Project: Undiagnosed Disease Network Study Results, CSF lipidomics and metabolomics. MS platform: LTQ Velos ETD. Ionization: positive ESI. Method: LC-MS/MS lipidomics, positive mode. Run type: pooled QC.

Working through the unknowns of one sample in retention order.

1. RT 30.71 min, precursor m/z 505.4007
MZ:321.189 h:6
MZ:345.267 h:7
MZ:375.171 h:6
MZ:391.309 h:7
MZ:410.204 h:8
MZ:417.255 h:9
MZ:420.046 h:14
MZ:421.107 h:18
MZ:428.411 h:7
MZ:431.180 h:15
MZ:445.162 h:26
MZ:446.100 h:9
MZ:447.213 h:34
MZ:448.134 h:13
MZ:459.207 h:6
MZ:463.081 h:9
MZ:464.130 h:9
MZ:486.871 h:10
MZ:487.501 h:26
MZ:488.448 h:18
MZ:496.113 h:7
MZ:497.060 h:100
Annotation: Ion formula probably C30H53N2O4+. A better scan would help confirm this.

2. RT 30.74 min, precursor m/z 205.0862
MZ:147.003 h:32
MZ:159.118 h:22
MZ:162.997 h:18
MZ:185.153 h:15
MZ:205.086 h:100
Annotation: Composition C12H13O3+; not identified further. A better scan would help confirm this.

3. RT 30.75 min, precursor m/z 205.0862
MZ:95.102 h:3
MZ:149.023 h:100 id:C8H5O3+
MZ:159.076 h:4
MZ:161.176 h:11
MZ:164.138 h:29
MZ:188.066 h:7
Annotation: C12H13O3+; most likely C12H12O3 as [M+H]+. No structure assigned. Estimated probability 0.84.
Possible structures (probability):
- Monobutyl phthalate, CCCCOC(=O)c1ccccc1C(=O)O as [M+H-H2O]+ (0.12)
- 5'-methylspiro[2-benzofuran-3,2'-oxolane]-1-one, CC1CCC2(OC(=O)c3ccccc32)O1 as [M+H]+ (0.03)
- none of these (0.85)

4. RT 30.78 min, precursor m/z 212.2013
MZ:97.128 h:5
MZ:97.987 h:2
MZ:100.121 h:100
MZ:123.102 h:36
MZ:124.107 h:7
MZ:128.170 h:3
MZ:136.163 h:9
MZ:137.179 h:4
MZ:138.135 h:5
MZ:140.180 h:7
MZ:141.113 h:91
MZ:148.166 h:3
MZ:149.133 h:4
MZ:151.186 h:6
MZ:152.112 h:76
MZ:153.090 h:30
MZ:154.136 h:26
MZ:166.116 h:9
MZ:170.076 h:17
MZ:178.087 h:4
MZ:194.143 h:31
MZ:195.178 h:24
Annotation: Ion formula probably C13H26NO+.

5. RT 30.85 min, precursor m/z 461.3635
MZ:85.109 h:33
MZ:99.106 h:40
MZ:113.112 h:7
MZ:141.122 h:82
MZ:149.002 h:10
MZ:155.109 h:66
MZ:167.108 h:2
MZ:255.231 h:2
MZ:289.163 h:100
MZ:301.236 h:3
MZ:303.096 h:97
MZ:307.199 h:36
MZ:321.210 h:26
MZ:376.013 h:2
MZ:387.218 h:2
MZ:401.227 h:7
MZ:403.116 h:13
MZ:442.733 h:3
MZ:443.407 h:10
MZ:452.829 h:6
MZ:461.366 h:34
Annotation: Ion formula probably C29H49O4+. This ion alone may not settle the call. Much of the strong signal is not assigned to this ion.

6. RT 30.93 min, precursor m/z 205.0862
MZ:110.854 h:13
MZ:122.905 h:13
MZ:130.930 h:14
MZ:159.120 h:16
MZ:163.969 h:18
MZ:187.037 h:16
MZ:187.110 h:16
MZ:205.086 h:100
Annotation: Ion formula probably C12H13O3+. A better scan would help confirm this.

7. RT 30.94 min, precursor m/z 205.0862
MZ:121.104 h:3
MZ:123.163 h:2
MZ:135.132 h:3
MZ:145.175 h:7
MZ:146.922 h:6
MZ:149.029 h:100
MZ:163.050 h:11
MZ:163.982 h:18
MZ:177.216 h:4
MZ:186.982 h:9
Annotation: Composition C12H13O3+; not identified further. A better scan would help confirm this. Much of the strong signal is not assigned to this ion.

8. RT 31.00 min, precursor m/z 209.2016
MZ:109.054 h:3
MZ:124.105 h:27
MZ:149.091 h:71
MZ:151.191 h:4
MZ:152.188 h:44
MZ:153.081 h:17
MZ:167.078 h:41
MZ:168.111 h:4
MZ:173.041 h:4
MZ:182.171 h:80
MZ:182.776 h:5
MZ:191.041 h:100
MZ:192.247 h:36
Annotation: Reads as siloxane background ion. A better scan would help confirm this. Estimated probability 0.92.

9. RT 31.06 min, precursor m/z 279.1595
MZ:149.024 h:100 id:C8H5O3+
MZ:279.156 h:4
Annotation: C16H23O4+; most likely C16H22O4 as [M+H]+. No structure assigned. Class: Benzene and substituted derivatives. Estimated probability 0.79.
Possible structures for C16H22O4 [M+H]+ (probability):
- Dibutyl phthalate, CCCCOC(=O)c1ccccc1C(=O)OCCCC (0.30)
- Diisobutyl phthalate, CC(C)COC(=O)c1ccccc1C(=O)OCC(C)C (0.07)
- Octyl hydrogen phthalate, CCCCCCCCOC(=O)c1ccccc1C(=O)O (0.06)
- none of these (0.57)

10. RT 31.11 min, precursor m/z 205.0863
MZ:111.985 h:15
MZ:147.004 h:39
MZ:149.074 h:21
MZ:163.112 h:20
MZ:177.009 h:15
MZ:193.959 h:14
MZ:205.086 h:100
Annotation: Ion formula probably C12H13O3+. A better scan would help confirm this.

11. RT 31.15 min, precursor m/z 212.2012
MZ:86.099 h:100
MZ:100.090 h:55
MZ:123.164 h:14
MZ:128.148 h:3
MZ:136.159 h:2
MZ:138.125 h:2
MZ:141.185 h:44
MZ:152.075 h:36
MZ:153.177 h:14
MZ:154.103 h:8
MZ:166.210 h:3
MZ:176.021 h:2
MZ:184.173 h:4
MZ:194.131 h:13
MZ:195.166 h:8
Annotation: Ion formula probably C13H26NO+.

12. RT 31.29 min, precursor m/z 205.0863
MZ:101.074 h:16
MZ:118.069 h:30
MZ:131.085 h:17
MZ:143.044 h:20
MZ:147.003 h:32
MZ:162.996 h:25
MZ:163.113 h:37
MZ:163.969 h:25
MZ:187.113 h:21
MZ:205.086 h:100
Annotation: Ion formula probably C12H13O3+. A better scan would help confirm this.

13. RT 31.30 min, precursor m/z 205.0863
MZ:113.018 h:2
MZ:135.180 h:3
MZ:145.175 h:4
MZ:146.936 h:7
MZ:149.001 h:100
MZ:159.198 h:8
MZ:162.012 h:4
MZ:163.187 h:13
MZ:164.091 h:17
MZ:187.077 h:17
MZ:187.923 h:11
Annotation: Ion formula probably C12H13O3+. A better scan would help confirm this. Much of the strong signal is not assigned to this ion.

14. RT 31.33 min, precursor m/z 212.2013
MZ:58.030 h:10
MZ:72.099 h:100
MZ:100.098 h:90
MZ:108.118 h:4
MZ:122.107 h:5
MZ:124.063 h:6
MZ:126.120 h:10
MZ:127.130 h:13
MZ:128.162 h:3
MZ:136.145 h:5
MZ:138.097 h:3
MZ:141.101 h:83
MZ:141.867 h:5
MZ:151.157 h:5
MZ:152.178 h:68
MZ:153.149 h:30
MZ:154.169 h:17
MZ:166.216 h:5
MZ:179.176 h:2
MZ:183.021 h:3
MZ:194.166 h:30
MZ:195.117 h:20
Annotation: Ion formula probably C13H26NO+. A better scan would help confirm this.

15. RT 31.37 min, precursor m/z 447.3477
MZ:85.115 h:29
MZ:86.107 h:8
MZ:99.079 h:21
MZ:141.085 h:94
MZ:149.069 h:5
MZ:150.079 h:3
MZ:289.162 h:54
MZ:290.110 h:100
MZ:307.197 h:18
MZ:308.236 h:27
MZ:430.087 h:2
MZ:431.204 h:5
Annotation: Ion formula probably C28H47O4+. A better scan would help confirm this. Much of the strong signal is not assigned to this ion.
